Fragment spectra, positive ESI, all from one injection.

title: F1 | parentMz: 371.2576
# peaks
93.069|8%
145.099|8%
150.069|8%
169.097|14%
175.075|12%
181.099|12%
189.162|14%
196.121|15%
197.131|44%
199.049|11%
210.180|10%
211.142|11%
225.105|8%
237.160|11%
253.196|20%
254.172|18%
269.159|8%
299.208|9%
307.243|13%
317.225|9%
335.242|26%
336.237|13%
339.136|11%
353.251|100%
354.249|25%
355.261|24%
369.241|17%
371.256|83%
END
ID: The ion is C24H35O3+. RT = 3.9 min

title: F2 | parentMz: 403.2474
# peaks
97.064|5% C6H9O+
121.063|2% C8H9O+
121.099|3%
135.078|2%
145.101|4% C11H13+
147.081|3%
147.119|3%
163.111|5% C11H15O+
171.117|3% C13H15+
185.129|2%
191.106|2% C12H15O2+
197.131|3% C15H17+
227.143|3% C16H19O+
243.135|4% C16H19O2+
267.175|2%
305.191|2%
321.221|9% C23H29O+ (CH6O4 lost)
331.203|4% C24H27O+ (H8O4 lost)
339.226|3%
349.217|12%
350.222|4%
367.225|22% C24H31O3+ (2 H2O lost)
368.231|4% C24H32O3+•
369.233|2%
385.238|23%
386.237|4%
387.245|3%
403.247|100% C24H35O5+ (precursor)
END
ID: C24H35O5+; most likely C24H34O5 as [M+H]+. No structure assigned. Class: Steroids and steroid derivatives. (p = 0.94). RT = 4.0 min.
Structure candidates for C24H34O5 [M+H]+, most likely first: 7alpha-Hydroxy-3,12-dioxochol-4-en-24-oic Acid, CC(CCC(=O)O)C1CCC2C3C(O)CC4=CC(=O)CCC4(C)C3CC(=O)C12C: 0.19; other: 0.81

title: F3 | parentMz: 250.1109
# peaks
125.098|2%
125.985|5%
134.046|19% C5H4N5+
140.028|4% C5H6N3S+
152.057|6%
165.018|5%
167.030|4%
167.053|3%
178.984|4%
182.048|100% C6H8N5S+ (C5H8 lost)
184.059|3%
194.049|4%
195.055|3%
197.090|3%
205.062|4%
205.140|4%
207.105|5%
210.778|4%
215.054|4%
217.073|4%
227.907|3%
235.091|4%
248.116|6%
250.111|68% C11H16N5S+ (precursor)
END
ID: [M+H]+ of C11H15N5S; best candidate, uncertain: N-(3-methylbut-2-enyl)-2-methylsulfanyl-7H-purin-6-amine, CSc1nc(NCC=C(C)C)c2[nH]cnc2n1. This scan alone may not settle the call. (p = 0.53). RT = 4.0 min.
Structure candidates for C11H15N5S [M+H]+, most likely first: N-(3-methylbut-2-enyl)-2-methylsulfanyl-7H-purin-6-amine, CSc1nc(NCC=C(C)C)c2[nH]cnc2n1: 0.53; other: 0.47

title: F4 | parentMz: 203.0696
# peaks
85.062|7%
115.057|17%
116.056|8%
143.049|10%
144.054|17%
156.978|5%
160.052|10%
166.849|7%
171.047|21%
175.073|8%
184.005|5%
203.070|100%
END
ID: C12H11O3+; most likely C12H10O3 as [M+H]+. No structure assigned. RT = 3.9 min

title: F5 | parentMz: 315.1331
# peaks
183.092|12%
197.084|13% C13H11NO+•
198.077|12% C12H10N2O+•
199.117|12%
210.089|20% C14H12NO+
211.083|16% C10H13NO4+•
212.095|27%
213.102|15% C13H13N2O+
224.097|11%
226.107|9% C11H16NO4+ (C6H3N lost)
227.085|11%
227.119|66%
228.119|10%
237.107|9%
240.088|21% C14H12N2O2+•
241.099|33%
241.133|12% C15H17N2O+ (C2H2O3 lost)
253.098|15%
255.112|100% C15H15N2O2+ (C2H4O2 lost)
256.114|20%
269.125|26% C16H17N2O2+ (CH2O2 lost)
272.117|12%
283.104|67% C16H15N2O3+ (CH4O lost)
284.121|14%
287.135|42% C16H19N2O3+ (CO lost)
297.120|38% C17H17N2O3+ (H2O lost)
298.125|9%
315.132|71% C17H19N2O4+ (precursor)
END
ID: C17H19N2O4+; most likely C17H18N2O4 as [M+H]+. No structure assigned. (p = 0.84). RT = 3.9 min.
Structure candidates for C17H18N2O4 [M+H]+, most likely first: C=CC1=C(C)C(=O)NC1=Cc1[nH]c(C=O)c(CCC(=O)O)c1C: 0.05; DMCM, CCc1c(C(=O)OC)ncc2[nH]c3cc(OC)c(OC)cc3c12: 0.03; C=CC1=C(C)C(=Cc2[nH]c(C=O)c(CCC(=O)O)c2C)NC1=O: 0.03; other: 0.89

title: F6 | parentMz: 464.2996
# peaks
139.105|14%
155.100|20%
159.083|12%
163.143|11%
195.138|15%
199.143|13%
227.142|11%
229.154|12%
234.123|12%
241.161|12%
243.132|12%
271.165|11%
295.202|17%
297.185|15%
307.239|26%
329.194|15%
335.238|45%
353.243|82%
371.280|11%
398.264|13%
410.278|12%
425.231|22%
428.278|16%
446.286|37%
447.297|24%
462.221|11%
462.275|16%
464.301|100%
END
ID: The ion is C26H42NO6+. RT = 4.0 min

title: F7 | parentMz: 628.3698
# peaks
133.086|3%
158.080|6% C7H12NO3+
183.115|3%
185.131|3%
199.145|4%
209.131|6% C16H17+
211.147|3%
213.164|9% C16H21+
227.142|10% C16H19O+
227.179|4% C17H23+
241.193|4%
319.241|12% C24H31+
320.247|3%
337.253|36% C24H33O+
338.256|11%
412.284|100%
413.288|27%
414.293|5%
430.294|68% C26H40NO4+
431.298|20%
432.302|4%
448.304|45% C26H42NO5+
449.306|13%
450.312|3%
466.316|82% C26H44NO6+
467.320|21%
468.320|3%
628.370|5% C32H54NO11+ (precursor)
END
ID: C32H54NO11+; most likely C32H53NO11 as [M+H]+. No structure assigned. Class: Steroids and steroid derivatives. (p = 0.99). RT = 3.9 min.
Structure candidates for C32H53NO11 [M+H]+, most likely first: CC(CCC(=O)NCC(=O)O)C1CCC2C3C(O)CC4CC(OC5OC(CO)C(O)C(O)C5O)CCC4(C)C3CC(O)C12C (in silico): 0.08; CC(CCC(=O)NCC(=O)O)C1CCC2C3C(O)CC4CC(O)CCC4(C)C3CC(OC3OC(CO)C(O)C(O)C3O)C12C (in silico): 0.05; CC(CCC(=O)NCC(=O)O)C1CCC2C3C(OC4OC(CO)C(O)C(O)C4O)CC4CC(O)CCC4(C)C3CC(O)C12C (in silico): 0.03; other: 0.84

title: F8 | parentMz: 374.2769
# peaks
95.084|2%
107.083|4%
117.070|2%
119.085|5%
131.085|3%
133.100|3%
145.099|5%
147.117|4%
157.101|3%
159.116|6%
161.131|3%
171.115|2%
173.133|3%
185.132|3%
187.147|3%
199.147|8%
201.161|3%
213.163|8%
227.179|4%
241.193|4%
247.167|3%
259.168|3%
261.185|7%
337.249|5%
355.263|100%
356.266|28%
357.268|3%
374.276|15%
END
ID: Fragments with one fitting formula: 159.116 C12H15+, 119.085 C9H11+. No formula scored well. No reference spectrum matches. RT = 4.0 min

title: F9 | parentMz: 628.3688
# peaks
133.085|7% C6H13O3+
158.080|5% C7H12NO3+
177.111|3%
183.117|3%
199.147|5% C15H19+
201.162|3%
209.133|10%
211.148|4%
213.163|6% C16H21+
227.142|8% C16H19O+
227.178|5% C17H23+
319.241|14% C24H31+
320.245|4%
337.250|36% C24H33O+
338.255|10%
412.284|100%
413.286|24%
414.300|13% C26H40NO3+
415.301|4%
430.295|82% C26H40NO4+
431.298|25%
432.308|4% C26H42NO4+
448.305|42% C26H42NO5+
449.309|11%
466.314|84% C26H44NO6+
467.319|27%
468.320|4%
628.374|4%
END
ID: C32H54NO11+; most likely C32H53NO11 as [M+H]+. No structure assigned. Class: Steroids and steroid derivatives. (p = 0.98). RT = 3.9 min.
Structure candidates for C32H53NO11 [M+H]+, most likely first: CC(CCC(=O)NCC(=O)O)C1CCC2C3C(O)CC4CC(OC5OC(CO)C(O)C(O)C5O)CCC4(C)C3CC(O)C12C (in silico): 0.08; CC(CCC(=O)NCC(=O)O)C1CCC2C3C(O)CC4CC(O)CCC4(C)C3CC(OC3OC(CO)C(O)C(O)C3O)C12C (in silico): 0.05; CC(CCC(=O)NCC(=O)O)C1CCC2C3C(OC4OC(CO)C(O)C(O)C4O)CC4CC(O)CCC4(C)C3CC(O)C12C (in silico): 0.03; other: 0.84

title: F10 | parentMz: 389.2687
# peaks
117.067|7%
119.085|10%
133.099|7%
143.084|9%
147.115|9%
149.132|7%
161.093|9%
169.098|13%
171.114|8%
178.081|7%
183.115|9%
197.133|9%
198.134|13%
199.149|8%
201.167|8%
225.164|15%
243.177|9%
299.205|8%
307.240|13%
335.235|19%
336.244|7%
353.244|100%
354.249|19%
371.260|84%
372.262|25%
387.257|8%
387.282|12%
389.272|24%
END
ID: The ion is C24H37O4+. RT = 3.9 min

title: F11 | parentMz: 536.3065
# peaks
89.058|16%
105.034|4%
133.083|9%
149.059|100% C9H9O2+
150.063|9%
177.111|4% C8H17O4+
193.084|4%
211.144|2%
221.137|3%
254.146|2%
395.248|2%
519.277|24% C25H43O11+ (NH3 lost)
520.246|3%
520.290|9%
521.288|2%
536.306|33% C25H46NO11+ (precursor)
END
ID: [M+NH4]+ of C25H42O11; best candidate, uncertain: O=C(OCCOCCOCCOCCOCCOCCOCCOCCOCCO)c1ccccc1. (p = 0.63). RT = 3.9 min.
Structure candidates for C25H42O11 [M+NH4]+, most likely first: O=C(OCCOCCOCCOCCOCCOCCOCCOCCOCCO)c1ccccc1: 0.63; other: 0.37

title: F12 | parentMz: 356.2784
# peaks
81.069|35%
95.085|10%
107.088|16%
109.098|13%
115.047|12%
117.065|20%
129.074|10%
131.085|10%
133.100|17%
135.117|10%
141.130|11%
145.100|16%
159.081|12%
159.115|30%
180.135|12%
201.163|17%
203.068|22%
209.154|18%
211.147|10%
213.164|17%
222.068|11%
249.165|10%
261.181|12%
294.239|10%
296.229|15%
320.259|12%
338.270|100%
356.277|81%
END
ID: Tentative composition C20H38NO4+. RT = 4.0 min

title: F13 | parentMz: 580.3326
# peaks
89.058|15% C4H9O2+
105.032|7% C7H5O+
120.080|4%
124.082|5%
133.086|7% C6H13O3+
149.021|5%
149.059|100% C9H9O2+
150.063|6%
151.063|7%
177.114|8%
191.069|5% C11H11O3+
201.058|3%
221.134|6%
281.141|5%
297.124|4% C22H17O+
327.191|3%
334.011|4%
352.168|4%
407.282|3%
441.171|4%
457.182|6%
533.133|3%
561.311|5%
563.306|22% C27H47O12+ (NH3 lost)
564.321|5%
577.341|4%
578.369|5%
580.330|44% C27H50NO12+ (precursor)
END
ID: [M+NH4]+ of C27H46O12; best candidate, uncertain: O=C(OCCOCCOCCOCCOCCOCCOCCOCCOCCOCCO)c1ccccc1. Class: Benzene and substituted derivatives. This scan alone may not settle the call. (p = 0.66). RT = 4.0 min.
Structure candidates for C27H46O12 [M+NH4]+, most likely first: O=C(OCCOCCOCCOCCOCCOCCOCCOCCOCCOCCO)c1ccccc1: 0.66; other: 0.34

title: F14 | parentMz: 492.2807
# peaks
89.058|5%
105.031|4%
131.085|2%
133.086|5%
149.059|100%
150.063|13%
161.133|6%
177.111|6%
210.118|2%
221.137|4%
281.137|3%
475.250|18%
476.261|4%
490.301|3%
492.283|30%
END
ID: Neutral losses: NH3 to 475.250. No formula scored well. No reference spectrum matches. RT = 3.9 min

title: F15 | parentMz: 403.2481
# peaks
101.059|5% C5H9O2+
119.084|5% C9H11+
133.099|5%
145.100|4%
147.079|43% C10H11O+
147.116|9% C11H15+
148.083|5%
158.073|4%
159.079|6% C11H11O+
161.096|10% C11H13O+
161.131|3%
171.080|21% C12H11O+
173.095|34% C12H13O+
174.098|4%
181.121|12% C11H17O2+
185.095|7% C13H13O+
187.113|10%
189.127|6% C13H17O+
193.122|4%
199.111|3%
207.137|25% C13H19O2+
211.111|8% C15H15O+
213.126|4%
225.126|12% C16H17O+
349.215|10% C24H29O2+ (3 H2O lost)
365.213|4%
367.227|100%
368.230|22%
END
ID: The ion is C24H35O5+. Class: Steroids and steroid derivatives. Possibly formed in the source. (p = 1.00). RT = 4.0 min

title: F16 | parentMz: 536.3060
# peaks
89.057|6%
128.068|6%
133.086|25% C6H13O3+
135.094|5%
138.033|5%
138.056|5%
141.042|4%
149.059|100% C9H9O2+
150.057|8%
165.067|6%
173.134|6%
191.072|10% C14H9N+•
191.948|4%
215.141|4% C15H19O+
232.147|5%
240.105|4% C8H18NO7+
243.157|5% C13H23O4+
251.131|4%
305.247|6% C20H33O2+
329.160|5%
429.237|6%
463.780|5%
516.301|5%
518.249|6%
519.280|23% C25H43O11+ (NH3 lost)
520.263|9%
534.266|4%
536.303|41% C25H46NO11+ (precursor)
END
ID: [M+NH4]+ of C25H42O11; best candidate, uncertain: O=C(OCCOCCOCCOCCOCCOCCOCCOCCOCCO)c1ccccc1. This scan alone may not settle the call. (p = 0.62). RT = 4.0 min.
Structure candidates for C25H42O11 [M+NH4]+, most likely first: O=C(OCCOCCOCCOCCOCCOCCOCCOCCOCCO)c1ccccc1: 0.62; other: 0.38

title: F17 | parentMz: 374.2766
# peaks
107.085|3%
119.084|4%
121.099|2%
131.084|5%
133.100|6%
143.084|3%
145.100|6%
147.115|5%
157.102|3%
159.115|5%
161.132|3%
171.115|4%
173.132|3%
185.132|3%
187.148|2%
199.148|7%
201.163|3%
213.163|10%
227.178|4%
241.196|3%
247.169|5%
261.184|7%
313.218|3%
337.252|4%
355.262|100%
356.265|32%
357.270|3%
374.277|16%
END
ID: Fragments with one fitting formula: 159.115 C12H15+, 145.100 C11H13+, 133.100 C10H13+. No formula scored well. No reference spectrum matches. RT = 4.0 min

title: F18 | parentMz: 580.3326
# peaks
89.059|8% C4H9O2+
105.033|4%
133.084|9% C6H13O3+
149.059|100% C9H9O2+
150.064|8%
151.111|2%
168.106|2%
177.109|7%
199.125|2%
281.135|3%
353.254|4%
407.279|3%
511.257|2%
563.309|11%
564.312|9%
577.320|2%
580.331|46% C27H50NO12+ (precursor)
END
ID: [M+NH4]+ of C27H46O12; best candidate, uncertain: O=C(OCCOCCOCCOCCOCCOCCOCCOCCOCCOCCO)c1ccccc1. Class: Benzene and substituted derivatives. (p = 0.67). RT = 4.0 min.
Structure candidates for C27H46O12 [M+NH4]+, most likely first: O=C(OCCOCCOCCOCCOCCOCCOCCOCCOCCOCCO)c1ccccc1: 0.67; other: 0.33

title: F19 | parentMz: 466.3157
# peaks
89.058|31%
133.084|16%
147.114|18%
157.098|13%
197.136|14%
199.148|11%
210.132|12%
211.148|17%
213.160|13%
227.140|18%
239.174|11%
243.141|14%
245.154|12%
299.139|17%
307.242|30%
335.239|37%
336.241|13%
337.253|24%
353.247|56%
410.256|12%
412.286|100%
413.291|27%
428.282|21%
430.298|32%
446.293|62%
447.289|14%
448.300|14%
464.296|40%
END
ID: The ion is C26H44NO6+. RT = 3.9 min

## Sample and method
Sample origin: Homo sapiens
Mass spectrometer: maXis impact HD
Run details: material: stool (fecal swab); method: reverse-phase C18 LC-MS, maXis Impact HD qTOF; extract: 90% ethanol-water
Title: American Gut Phase 1 - Metabolomics
